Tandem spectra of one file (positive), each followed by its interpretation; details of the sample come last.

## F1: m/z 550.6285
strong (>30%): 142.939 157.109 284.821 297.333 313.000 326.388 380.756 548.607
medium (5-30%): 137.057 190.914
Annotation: Tentative composition C38H80N+. Some main peaks are unassigned, so the spectrum may be mixed. RT 554 s.

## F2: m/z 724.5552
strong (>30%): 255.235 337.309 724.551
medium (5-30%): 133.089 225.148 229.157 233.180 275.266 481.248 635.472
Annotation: Unassigned. RT 511 s.

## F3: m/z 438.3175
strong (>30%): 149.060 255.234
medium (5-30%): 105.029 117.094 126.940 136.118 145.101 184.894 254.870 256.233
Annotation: Tentative composition C25H44NO5+. A better scan would help confirm this. Some main peaks are unassigned, so the spectrum may be mixed. RT 514 s.

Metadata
Organism or sample type: Homo sapiens
Acquired on: maXis
Study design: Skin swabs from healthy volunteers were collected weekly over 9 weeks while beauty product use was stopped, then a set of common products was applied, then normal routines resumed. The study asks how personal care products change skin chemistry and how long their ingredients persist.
Method: C18 positive ESI, maXis Q-TOF
Material: skin swab, Face
Clinical group: healthy
Treatment: no beauty products
Time: week 1.5
Study: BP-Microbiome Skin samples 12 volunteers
